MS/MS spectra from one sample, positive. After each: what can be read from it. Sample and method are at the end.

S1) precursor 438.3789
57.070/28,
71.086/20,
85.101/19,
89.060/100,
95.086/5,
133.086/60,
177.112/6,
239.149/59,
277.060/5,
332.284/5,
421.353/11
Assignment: Likely formula C23H48O6 ([M+NH4]+, ion C23H52NO6+). Likely class: Organooxygen compounds. (p = 0.87). Eluted at 10.7 min.
Fragment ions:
57.070 C4H9+
71.086 C5H11+
85.101 C6H13+
95.086 C7H11+
239.149 C10H23O6+
421.353 C23H49O6+ (NH3 lost)
Possible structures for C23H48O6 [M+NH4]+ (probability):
13% 2-[2-[2-[2-(2-tridecoxyethoxy)ethoxy]ethoxy]ethoxy]ethanol, CCCCCCCCCCCCCOCCOCCOCCOCCOCCO
8% CCCCCCCCCCCC(C)OCCOCCOCCOCCOCCO (in silico)
3% CCCCCCCC(CCCCC)OCCOCCOCCOCCOCCO
76% none of these

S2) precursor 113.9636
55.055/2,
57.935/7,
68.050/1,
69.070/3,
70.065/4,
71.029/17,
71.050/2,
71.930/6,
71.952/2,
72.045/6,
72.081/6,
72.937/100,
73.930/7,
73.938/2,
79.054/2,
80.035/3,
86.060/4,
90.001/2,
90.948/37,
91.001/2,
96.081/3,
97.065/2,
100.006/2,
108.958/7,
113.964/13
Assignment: Reads as iron adduct ion (FeC2H4NO+). (p = 0.97). Eluted at 10.7 min.

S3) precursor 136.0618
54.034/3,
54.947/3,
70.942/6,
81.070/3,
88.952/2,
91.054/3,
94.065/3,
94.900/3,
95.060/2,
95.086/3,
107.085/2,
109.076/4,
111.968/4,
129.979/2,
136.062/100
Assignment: Best ion formula, uncertain: C5H6N5+. This spectrum alone may not be enough to confirm it. Eluted at 10.7 min.

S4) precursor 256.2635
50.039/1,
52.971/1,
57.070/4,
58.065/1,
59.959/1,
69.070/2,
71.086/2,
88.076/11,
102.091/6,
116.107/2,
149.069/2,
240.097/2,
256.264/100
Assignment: Likely Palmitamide, CCCCCCCCCCCCCCCC(N)=O or a close isomer (C16H33NO, [M+H]+). Likely class: Fatty Acyls. (p = 0.82). Eluted at 10.7 min.
Fragment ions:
57.070 C4H9+
58.065 C3H8N+
69.070 C5H9+
71.086 C5H11+
88.076 C4H10NO+
102.091 C5H12NO+
116.107 C6H14NO+
256.264 precursor
Possible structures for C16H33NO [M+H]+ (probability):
43% Palmitamide, CCCCCCCCCCCCCCCC(N)=O
57% none of these

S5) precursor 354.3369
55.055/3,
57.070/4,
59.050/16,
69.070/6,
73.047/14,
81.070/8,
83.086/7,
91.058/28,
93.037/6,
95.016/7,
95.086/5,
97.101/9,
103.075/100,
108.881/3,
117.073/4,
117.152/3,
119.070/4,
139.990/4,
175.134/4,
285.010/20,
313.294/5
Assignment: Composition C22H44NO2+; not identified further. A better scan would help confirm this. (p = 0.97). Eluted at 10.8 min.
Fragment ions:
59.050 C3H7O+
69.070 C5H9+
81.070 C6H9+
83.086 C6H11+
95.086 C7H11+
97.101 C7H13+
103.075 C5H11O2+

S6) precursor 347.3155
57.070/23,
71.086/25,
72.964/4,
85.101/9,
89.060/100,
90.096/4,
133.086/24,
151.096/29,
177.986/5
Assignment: [M+H]+ of C20H42O4; a weak lead is 2-[2-(2-tetradecoxyethoxy)ethoxy]ethanol, CCCCCCCCCCCCCCOCCOCCOCCO or something close to it. (p = 0.53). Eluted at 10.8 min.
Fragment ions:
57.070 C4H9+
71.086 C5H11+
85.101 C6H13+
151.096 C6H15O4+
Possible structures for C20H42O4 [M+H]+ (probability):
41% 2-[2-(2-tetradecoxyethoxy)ethoxy]ethanol, CCCCCCCCCCCCCCOCCOCCOCCO
59% none of these

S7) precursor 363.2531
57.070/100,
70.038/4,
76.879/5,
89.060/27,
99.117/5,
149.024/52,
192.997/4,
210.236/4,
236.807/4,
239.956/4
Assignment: [M+H]+ of C22H34O4; a weak lead is Diheptyl phthalate, CCCCCCCOC(=O)c1ccccc1C(=O)OCCCCCCC or something close to it. (p = 0.63). Eluted at 10.8 min.
Fragment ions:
57.070 C4H9+
99.117 C7H15+
149.024 C8H5O3+
Possible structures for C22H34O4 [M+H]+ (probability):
30% Diisoheptyl phthalate, CC(C)CCCCOC(=O)c1ccccc1C(=O)OCCCCC(C)C
13% Diheptyl phthalate, CCCCCCCOC(=O)c1ccccc1C(=O)OCCCCCCC
8% bis(4,4-dimethylpentyl) benzene-1,2-dicarboxylate, CC(C)(C)CCCOC(=O)c1ccccc1C(=O)OCCCC(C)(C)C
5% bis(2-ethylpentyl) benzene-1,2-dicarboxylate, CCCC(CC)COC(=O)c1ccccc1C(=O)OCC(CC)CCC
5% bis(4-methylhexyl) benzene-1,2-dicarboxylate, CCC(C)CCCOC(=O)c1ccccc1C(=O)OCCCC(C)CC
39% none of these

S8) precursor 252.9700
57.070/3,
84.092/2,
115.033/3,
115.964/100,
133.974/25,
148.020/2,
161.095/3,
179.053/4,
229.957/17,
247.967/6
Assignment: Likely inorganic or metal-containing ion. (p = 0.80). Eluted at 10.9 min.

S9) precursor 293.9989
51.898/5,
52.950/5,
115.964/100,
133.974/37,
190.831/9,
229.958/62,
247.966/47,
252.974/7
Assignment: Likely inorganic or metal-containing ion. (p = 0.80). Eluted at 10.9 min.

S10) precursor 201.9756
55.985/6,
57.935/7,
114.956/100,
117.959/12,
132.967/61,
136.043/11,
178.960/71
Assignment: Likely inorganic or metal-containing ion. (p = 0.80). Eluted at 10.9 min.

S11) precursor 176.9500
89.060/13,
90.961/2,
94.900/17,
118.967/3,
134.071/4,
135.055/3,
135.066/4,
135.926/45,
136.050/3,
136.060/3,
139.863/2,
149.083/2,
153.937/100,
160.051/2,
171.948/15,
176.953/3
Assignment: Likely inorganic or metal-containing ion. (p = 0.80). Eluted at 11.0 min.

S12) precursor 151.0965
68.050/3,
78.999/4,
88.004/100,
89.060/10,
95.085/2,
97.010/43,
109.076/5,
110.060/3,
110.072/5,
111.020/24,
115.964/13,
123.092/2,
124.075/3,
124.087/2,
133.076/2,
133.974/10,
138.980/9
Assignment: Composition C6H15O4+; not identified further. Much of the strong signal is not assigned to this ion. Eluted at 11.1 min.

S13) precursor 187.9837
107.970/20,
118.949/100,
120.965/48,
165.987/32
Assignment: Likely inorganic or metal-containing ion. (p = 0.65). Eluted at 11.2 min.

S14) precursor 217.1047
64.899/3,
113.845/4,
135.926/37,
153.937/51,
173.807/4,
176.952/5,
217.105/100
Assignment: Likely inorganic or metal-containing ion. (p = 0.80). Eluted at 11.2 min.

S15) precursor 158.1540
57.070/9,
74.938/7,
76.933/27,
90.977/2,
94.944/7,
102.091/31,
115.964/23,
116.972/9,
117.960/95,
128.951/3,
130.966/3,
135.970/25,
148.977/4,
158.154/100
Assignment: Best ion formula, uncertain: C9H20NO+. Much of the strong signal is not assigned to this ion. Eluted at 11.3 min.

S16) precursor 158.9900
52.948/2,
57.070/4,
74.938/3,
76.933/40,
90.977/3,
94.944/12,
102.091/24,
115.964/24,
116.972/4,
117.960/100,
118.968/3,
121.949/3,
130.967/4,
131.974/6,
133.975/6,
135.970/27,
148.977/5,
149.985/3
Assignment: Likely inorganic or metal-containing ion. (p = 0.80). Eluted at 11.4 min.

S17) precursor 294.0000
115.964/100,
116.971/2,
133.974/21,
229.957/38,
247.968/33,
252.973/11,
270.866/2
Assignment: Likely inorganic or metal-containing ion. (p = 0.80). Eluted at 11.4 min.

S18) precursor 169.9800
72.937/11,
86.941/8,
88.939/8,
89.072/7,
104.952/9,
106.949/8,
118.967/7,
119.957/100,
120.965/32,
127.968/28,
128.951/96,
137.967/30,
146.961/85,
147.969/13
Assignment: Likely inorganic or metal-containing ion. (p = 0.80). Eluted at 12.2 min.

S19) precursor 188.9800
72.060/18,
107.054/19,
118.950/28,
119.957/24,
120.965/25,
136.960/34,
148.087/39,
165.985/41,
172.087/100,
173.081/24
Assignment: Formula: undetermined. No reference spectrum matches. Eluted at 12.2 min.

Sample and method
Instrument: Q Exactive
Sample: run type: blank
Study: ABX 3D Mouse Plates 22-28
Tags: 3DMouse
